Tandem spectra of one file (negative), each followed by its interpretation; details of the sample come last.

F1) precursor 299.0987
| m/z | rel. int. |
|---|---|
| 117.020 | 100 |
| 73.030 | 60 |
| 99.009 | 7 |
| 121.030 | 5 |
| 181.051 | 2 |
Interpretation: C10H19O10-; most likely C10H20O10 as [M-H]-. No structure assigned. Confidence 0.87. Collision energy 27.5.
Peak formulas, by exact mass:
- m/z 73.030 C3H5O2-
- m/z 99.009 C4H3O3-
- m/z 117.020 C4H5O4-
- m/z 121.030 C7H5O2-

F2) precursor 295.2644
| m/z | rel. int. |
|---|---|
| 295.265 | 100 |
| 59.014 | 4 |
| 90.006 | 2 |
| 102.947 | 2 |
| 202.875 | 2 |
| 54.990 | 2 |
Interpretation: Ion formula probably C19H35O2-. Collision energy 27.5.

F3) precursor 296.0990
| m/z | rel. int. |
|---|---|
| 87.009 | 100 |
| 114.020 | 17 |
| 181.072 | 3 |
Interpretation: Formula candidates: C10H18NO9- (100% of fragment height); C11H22NO4S2- (100% of fragment height). Assuming C10H18NO9-: fragment formulas: 114.020 C4H4NO3-, 87.009 C3H3O3-. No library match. Collision energy 27.5.

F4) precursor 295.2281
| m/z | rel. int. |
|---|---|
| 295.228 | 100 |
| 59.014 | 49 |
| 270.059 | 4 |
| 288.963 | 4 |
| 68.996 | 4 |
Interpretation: C18H31O3-; most likely C18H32O3 as [M-H]-. No structure assigned. Confidence 0.83. Collision energy 27.5.
Ranked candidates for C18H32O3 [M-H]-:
- 1-hydroxyhexadeca-1,3-dienyl acetate, CCCCCCCCCCCCC=CC=C(O)OC(C)=O (0.12)
- CC(=O)OCCC1C(C)(O)CCC2C(C)(C)CCCC21C (0.07)
- none of these (0.81)
Peak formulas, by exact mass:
- m/z 59.014 C2H3O2-
- m/z 295.228 C18H31O3- precursor

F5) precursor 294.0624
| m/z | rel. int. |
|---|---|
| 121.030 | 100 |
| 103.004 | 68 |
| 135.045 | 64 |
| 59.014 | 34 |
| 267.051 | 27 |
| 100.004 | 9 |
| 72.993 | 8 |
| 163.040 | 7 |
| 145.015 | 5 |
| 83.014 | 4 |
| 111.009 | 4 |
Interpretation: Neutral losses: HCN to 267.051. Formula candidates: C13H12NO7- (90% of fragment height). The first would be C13H13NO7 as [M-H]-. Assuming C13H12NO7-: main product ions: 267.051 C12H11O7-, 163.040 C9H7O3-, 145.015 C5H5O5-, 135.045 C8H7O2-, 121.030 C7H5O2-, 103.004 C3H3O4-, 100.004 C3H2NO3-, 83.014 C4H3O2-, 72.993 C2HO3-, 59.014 C2H3O2-. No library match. Collision energy 27.5.

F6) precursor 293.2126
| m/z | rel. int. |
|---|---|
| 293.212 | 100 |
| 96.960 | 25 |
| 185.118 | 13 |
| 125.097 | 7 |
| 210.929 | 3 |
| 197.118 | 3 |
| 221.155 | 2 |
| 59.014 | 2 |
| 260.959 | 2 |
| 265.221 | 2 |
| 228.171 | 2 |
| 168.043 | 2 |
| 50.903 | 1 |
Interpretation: Composition C18H29O3-; not identified further. Collision energy 27.5.

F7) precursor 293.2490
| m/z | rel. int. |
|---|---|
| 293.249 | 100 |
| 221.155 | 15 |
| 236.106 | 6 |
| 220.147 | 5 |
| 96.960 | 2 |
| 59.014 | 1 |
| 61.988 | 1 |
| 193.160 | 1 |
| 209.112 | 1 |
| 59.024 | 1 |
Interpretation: Ion formula probably C19H33O2-. Confidence 0.83. Collision energy 27.5.
Peak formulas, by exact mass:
- m/z 59.014 C2H3O2-
- m/z 193.160 C13H21O-
- m/z 221.155 C14H21O2- (C5H12 lost)
- m/z 293.249 C19H33O2- precursor

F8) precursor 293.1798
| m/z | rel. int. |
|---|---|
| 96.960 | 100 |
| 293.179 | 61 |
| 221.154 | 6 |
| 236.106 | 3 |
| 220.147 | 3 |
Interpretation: [M-H]- of C14H30O4S; a weak lead is Myristyl sulfate, CCCCCCCCCCCCCCOS(=O)(=O)O or something close to it. Likely class: Organic sulfuric acids and derivatives. Confidence 0.51. Collision energy 27.5.
Ranked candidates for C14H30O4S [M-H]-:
- Myristyl sulfate, CCCCCCCCCCCCCCOS(=O)(=O)O (0.51)
- sodium-tetradecyl-sulfate, CCCCC(CC)CCC(CC(C)C)OS(=O)(=O)O (0.11)
- none of these (0.38)
Peak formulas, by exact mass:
- m/z 96.960 HO4S-
- m/z 221.154 C14H21O2- (H8O2S lost)
- m/z 293.179 C14H29O4S- precursor

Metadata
Organism listed for the study: Prunus persica
MS platform: Q Exactive
Data set: Reference metabolome of Prunus persica, several tissues, redundant spectra removed
